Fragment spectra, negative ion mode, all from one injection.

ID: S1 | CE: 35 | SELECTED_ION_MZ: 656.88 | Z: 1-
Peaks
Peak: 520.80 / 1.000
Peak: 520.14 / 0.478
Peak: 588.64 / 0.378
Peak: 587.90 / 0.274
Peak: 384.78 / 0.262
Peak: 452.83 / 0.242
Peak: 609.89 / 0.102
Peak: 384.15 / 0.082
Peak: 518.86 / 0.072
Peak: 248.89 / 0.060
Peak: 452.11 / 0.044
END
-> Reads as inorganic or metal-containing ion. It comes off at 643 s.

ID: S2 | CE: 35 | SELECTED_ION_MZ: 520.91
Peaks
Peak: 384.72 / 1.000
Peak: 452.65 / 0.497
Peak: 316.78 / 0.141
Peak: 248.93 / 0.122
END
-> Reads as inorganic or metal-containing ion. It comes off at 644 s.

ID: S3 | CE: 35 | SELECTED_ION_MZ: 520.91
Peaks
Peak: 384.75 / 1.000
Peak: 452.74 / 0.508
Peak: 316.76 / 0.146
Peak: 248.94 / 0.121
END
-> Reads as inorganic or metal-containing ion. It comes off at 645 s.

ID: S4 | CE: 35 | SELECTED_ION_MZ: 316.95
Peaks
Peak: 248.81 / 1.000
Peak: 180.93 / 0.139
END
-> Reads as inorganic or metal-containing ion. It comes off at 648 s.

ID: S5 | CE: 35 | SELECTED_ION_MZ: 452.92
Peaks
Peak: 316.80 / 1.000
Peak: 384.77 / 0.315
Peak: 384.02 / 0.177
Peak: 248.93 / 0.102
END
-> Reads as inorganic or metal-containing ion. It comes off at 649 s.

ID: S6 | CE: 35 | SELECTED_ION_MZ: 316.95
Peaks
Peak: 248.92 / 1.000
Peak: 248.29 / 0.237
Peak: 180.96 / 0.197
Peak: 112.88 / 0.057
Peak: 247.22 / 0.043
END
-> Reads as inorganic or metal-containing ion. It comes off at 649 s.

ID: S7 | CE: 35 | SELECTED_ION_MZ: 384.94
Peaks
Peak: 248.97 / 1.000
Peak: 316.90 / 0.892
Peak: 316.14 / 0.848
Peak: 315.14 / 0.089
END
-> Reads as inorganic or metal-containing ion. It comes off at 650 s.

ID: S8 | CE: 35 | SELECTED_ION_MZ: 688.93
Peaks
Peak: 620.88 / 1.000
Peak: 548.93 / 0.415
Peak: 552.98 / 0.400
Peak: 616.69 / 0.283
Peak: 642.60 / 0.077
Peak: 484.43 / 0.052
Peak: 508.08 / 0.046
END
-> Reads as inorganic or metal-containing ion. It comes off at 656 s.

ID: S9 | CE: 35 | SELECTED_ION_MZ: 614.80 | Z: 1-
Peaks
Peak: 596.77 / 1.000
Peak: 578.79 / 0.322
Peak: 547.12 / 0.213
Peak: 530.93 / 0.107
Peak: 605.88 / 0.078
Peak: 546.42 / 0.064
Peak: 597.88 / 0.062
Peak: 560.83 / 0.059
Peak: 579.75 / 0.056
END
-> Reads as inorganic or metal-containing ion. The spectrum may be mixed. It comes off at 668 s.

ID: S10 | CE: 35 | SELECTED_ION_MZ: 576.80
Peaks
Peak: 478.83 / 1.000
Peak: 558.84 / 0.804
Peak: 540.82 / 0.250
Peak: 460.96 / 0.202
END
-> Reads as inorganic or metal-containing ion. It comes off at 669 s.

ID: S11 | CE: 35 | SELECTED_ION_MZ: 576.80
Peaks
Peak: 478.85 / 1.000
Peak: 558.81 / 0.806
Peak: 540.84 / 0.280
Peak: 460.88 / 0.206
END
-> Reads as inorganic or metal-containing ion. It comes off at 673 s.

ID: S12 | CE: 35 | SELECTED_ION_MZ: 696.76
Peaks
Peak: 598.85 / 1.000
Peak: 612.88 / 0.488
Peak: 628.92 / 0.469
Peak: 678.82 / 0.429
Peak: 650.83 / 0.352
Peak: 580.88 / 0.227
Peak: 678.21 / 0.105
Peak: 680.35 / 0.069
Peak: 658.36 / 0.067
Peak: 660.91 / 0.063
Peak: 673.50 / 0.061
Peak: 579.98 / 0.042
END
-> Reads as inorganic or metal-containing ion. It comes off at 673 s.

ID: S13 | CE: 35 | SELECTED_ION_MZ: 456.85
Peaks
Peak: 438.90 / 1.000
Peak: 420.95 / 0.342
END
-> Reads as inorganic or metal-containing ion. It comes off at 674 s.

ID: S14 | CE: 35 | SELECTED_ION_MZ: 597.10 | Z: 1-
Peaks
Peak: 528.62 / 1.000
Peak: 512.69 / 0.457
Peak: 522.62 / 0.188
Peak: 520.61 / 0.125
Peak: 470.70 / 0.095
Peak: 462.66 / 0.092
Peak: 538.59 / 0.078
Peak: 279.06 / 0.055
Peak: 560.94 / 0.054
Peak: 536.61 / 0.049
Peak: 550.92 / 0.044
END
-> Reads as inorganic or metal-containing ion. It comes off at 687 s.

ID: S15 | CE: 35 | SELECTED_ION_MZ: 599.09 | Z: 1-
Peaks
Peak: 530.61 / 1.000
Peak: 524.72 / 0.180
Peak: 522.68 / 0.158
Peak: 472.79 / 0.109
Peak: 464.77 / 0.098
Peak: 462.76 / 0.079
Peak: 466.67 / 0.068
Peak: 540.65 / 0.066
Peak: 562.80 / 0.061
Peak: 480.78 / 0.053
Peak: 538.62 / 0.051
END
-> Reads as inorganic or metal-containing ion. It comes off at 689 s.

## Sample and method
Listed for the study as a whole: food metagenome, blank sample
Instrument: LTQ-FT (Thermo Fisher Scientific)
Sample metadata: organism: food metagenome; food: Pork sausage Vienna
Data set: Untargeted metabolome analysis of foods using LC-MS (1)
